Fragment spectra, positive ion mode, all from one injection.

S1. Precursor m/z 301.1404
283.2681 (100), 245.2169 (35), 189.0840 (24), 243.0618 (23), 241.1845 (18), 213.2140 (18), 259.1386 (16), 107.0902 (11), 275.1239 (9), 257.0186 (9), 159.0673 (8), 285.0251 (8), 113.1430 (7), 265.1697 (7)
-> Ion formula probably C16H22NaO4+. This scan alone may not settle the call. Some main peaks are unassigned, so the spectrum may be mixed. Retention time: 1550 s.

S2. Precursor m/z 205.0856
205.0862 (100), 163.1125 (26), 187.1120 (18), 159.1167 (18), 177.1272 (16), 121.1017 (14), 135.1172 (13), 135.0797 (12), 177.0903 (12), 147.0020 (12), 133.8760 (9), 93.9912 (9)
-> Ion formula probably C12H13O3+. This scan alone may not settle the call. Retention time: 1557 s.

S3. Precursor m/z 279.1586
149.0233 (100, C8H5O3+ (C8H18O lost)), 279.1563 (12, precursor), 109.1011 (3)
-> C16H23O4+; most likely C16H22O4 as [M+H]+. No structure assigned. Likely class: Benzene and substituted derivatives. Retention time: 1560 s.
Possible structures for C16H22O4 [M+H]+ (probability): Dibutyl phthalate, CCCCOC(=O)c1ccccc1C(=O)OCCCC (0.32) | Diisobutyl phthalate, CC(C)COC(=O)c1ccccc1C(=O)OCC(C)C (0.10) | Octyl hydrogen phthalate, CCCCCCCCOC(=O)c1ccccc1C(=O)O (0.07) | other (0.51)

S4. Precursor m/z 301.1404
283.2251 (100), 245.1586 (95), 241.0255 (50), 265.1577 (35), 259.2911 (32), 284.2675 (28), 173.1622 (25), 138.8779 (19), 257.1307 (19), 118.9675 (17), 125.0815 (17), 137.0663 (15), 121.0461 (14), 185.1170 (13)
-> Ion formula C16H22NaO4+; adduct and structure open. Another ion of the same compound would help confirm this. Some main peaks are unassigned, so the spectrum may be mixed. Retention time: 1561 s.

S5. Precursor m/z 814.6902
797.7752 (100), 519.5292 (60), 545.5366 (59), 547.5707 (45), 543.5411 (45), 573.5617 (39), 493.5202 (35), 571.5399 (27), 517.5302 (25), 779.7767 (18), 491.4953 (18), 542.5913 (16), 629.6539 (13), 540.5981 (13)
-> Ion formula probably C51H92NO6+. Retention time: 1562 s.

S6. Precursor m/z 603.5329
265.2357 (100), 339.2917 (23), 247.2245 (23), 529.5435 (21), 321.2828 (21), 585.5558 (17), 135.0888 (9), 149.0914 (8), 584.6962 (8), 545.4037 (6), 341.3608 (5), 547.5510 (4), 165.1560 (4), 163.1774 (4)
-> Ion formula C39H71O4+; adduct and structure open. This scan alone may not settle the call. Some main peaks are unassigned, so the spectrum may be mixed. Retention time: 1562 s.

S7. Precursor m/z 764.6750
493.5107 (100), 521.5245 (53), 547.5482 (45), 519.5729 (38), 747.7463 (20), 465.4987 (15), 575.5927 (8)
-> Ion formula probably C47H90NO6+. Retention time: 1564 s.

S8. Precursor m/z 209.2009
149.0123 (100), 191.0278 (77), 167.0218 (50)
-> Reads as siloxane background ion. This scan alone may not settle the call. Retention time: 1565 s.

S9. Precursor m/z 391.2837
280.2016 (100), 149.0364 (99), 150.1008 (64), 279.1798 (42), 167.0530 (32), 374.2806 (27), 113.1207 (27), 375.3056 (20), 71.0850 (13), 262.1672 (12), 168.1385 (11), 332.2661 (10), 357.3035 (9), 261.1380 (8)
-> Ion formula probably C24H39O4+. This scan alone may not settle the call. Some main peaks are unassigned, so the spectrum may be mixed. Retention time: 1566 s.

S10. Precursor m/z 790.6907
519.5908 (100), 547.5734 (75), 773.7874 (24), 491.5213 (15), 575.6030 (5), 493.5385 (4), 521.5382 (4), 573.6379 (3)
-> Ion formula C49H92NO6+; adduct and structure open. This scan alone may not settle the call. Retention time: 1567 s.

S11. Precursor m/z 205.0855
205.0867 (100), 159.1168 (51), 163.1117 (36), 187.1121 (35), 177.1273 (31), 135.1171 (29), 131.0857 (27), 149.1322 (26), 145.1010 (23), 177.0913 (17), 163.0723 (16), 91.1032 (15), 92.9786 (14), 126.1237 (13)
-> Ion formula probably C12H13O3+. This scan alone may not settle the call. Retention time: 1567 s.

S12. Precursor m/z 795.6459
541.5195 (100, C34H69O4+), 569.5545 (60), 515.5065 (22), 567.5518 (18, C40H71O+), 595.5800 (15), 513.5079 (12), 543.5164 (11), 519.5523 (10), 597.5722 (8), 547.5442 (7), 777.9265 (3), 524.5401 (3), 539.5444 (3), 523.5522 (3)
-> C49H88NaO6+; most likely C49H88O6 as [M+Na]+. No structure assigned. This scan alone may not settle the call. Retention time: 1575 s.

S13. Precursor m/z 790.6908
519.5730 (100), 547.5740 (57), 493.5201 (23), 773.8215 (21), 521.5546 (21), 545.5858 (12), 573.6251 (9), 491.5557 (9, C35H71+), 575.6379 (8), 603.6577 (4), 755.8250 (4)
-> Ion formula probably C49H92NO6+. Retention time: 1577 s.

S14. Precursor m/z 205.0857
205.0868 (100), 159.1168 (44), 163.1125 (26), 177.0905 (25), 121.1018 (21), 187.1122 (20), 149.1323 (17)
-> Ion formula probably C12H13O3+. This scan alone may not settle the call. Retention time: 1577 s.

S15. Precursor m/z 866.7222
849.7468 (100), 519.5002 (64), 545.5005 (51), 521.4907 (45, C34H65O3+), 595.5401 (36), 547.5284 (31), 571.5169 (23), 623.5805 (18), 597.5446 (16, C37H73O5+), 311.2418 (12), 569.5034 (11), 593.5745 (10), 831.7661 (10), 543.5076 (9)
-> Ion formula probably C55H96NO6+. Retention time: 1579 s.

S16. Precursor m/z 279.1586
149.0235 (100, C8H5O3+ (C8H18O lost)), 279.1562 (12, precursor), 264.9249 (3), 192.1001 (3)
-> C16H23O4+; most likely C16H22O4 as [M+H]+. No structure assigned. Retention time: 1580 s.
Possible structures for C16H22O4 [M+H]+ (probability): Dibutyl phthalate, CCCCOC(=O)c1ccccc1C(=O)OCCCC (0.29) | Diisobutyl phthalate, CC(C)COC(=O)c1ccccc1C(=O)OCC(C)C (0.08) | Octyl hydrogen phthalate, CCCCCCCCOC(=O)c1ccccc1C(=O)O (0.07) | other (0.56)

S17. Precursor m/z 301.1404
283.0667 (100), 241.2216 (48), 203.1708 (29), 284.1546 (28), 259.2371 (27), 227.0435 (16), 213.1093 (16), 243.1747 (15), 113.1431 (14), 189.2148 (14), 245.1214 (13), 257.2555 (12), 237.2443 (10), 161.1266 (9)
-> Ion formula probably C16H22NaO4+. This scan alone may not settle the call. Some main peaks are unassigned, so the spectrum may be mixed. Retention time: 1581 s.

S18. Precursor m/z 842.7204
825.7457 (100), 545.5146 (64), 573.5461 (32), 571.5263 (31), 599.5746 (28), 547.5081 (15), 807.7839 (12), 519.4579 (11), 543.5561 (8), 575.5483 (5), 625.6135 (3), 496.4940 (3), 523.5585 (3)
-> Ion formula probably C53H96NO6+. Retention time: 1581 s.

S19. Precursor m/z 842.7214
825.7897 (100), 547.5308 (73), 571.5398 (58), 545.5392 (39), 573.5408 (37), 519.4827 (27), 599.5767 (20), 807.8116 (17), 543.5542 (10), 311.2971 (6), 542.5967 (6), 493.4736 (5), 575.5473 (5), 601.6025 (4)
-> Ion formula probably C53H96NO6+. Retention time: 1589 s.

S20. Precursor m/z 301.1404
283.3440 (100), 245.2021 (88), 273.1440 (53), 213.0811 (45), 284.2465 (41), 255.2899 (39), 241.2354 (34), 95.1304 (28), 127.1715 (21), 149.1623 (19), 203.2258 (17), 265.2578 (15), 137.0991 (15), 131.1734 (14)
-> Ion formula probably C16H22NaO4+. Some main peaks are unassigned, so the spectrum may be mixed. Retention time: 1590 s.

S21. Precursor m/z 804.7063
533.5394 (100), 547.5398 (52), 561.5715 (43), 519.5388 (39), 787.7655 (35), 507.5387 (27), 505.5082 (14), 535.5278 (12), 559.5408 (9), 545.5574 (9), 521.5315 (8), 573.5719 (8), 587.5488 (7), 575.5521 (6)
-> Ion formula probably C50H94NO6+. Retention time: 1591 s.

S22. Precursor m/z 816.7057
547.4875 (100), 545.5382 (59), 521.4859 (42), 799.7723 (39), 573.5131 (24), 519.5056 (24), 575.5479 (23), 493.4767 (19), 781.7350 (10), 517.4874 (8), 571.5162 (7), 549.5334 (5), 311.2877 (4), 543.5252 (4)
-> Ion formula probably C51H94NO6+. Some main peaks are unassigned, so the spectrum may be mixed. Retention time: 1592 s.

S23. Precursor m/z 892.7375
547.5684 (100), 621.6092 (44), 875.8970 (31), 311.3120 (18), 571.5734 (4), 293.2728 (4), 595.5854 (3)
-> Ion formula probably C57H98NO6+. This scan alone may not settle the call. Retention time: 1592 s.

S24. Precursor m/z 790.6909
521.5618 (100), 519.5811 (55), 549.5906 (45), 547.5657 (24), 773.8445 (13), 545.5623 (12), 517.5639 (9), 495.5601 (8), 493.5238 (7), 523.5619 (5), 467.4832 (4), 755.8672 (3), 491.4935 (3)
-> Ion formula C49H92NO6+; adduct and structure open. This scan alone may not settle the call. Retention time: 1595 s.

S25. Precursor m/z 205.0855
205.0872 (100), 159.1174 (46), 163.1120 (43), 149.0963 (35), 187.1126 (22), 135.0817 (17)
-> Ion formula probably C12H13O3+. Retention time: 1595 s.

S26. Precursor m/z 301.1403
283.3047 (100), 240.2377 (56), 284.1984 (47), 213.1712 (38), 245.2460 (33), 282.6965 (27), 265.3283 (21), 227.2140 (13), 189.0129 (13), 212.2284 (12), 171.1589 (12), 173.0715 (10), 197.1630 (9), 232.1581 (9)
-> Ion formula C16H22NaO4+; adduct and structure open. Another ion of the same compound would help confirm this. Some main peaks are unassigned, so the spectrum may be mixed. Retention time: 1599 s.

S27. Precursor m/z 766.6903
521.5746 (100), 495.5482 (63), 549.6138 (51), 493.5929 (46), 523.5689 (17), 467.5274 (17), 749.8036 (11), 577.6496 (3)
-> Ion formula C47H92NO6+; adduct and structure open. This scan alone may not settle the call. Retention time: 1600 s.

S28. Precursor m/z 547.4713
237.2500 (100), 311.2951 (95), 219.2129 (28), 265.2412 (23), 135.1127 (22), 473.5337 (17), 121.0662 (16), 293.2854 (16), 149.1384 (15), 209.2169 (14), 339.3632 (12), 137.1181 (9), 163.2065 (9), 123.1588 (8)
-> Ion formula probably C35H63O4+. Retention time: 1603 s.

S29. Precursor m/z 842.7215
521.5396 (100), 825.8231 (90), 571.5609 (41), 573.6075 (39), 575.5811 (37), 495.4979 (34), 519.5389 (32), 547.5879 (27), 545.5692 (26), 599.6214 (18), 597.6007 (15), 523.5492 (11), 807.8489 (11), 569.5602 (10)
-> Ion formula probably C53H96NO6+. Retention time: 1608 s.

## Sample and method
Species: Homo sapiens
MS platform: LTQ Orbitrap Velos
Study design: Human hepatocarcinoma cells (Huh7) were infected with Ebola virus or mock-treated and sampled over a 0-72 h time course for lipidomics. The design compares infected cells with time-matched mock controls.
Treatment: Ebola virus infection
Material: hepatocarcinoma cell line cells
Extract: chloroform/methanol lipid phase (MPLEx)
Method: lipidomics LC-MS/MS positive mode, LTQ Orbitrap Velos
Time: 72 h
Title: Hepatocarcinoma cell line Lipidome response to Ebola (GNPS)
Tags: omics, lipidomics, Ebola
Repository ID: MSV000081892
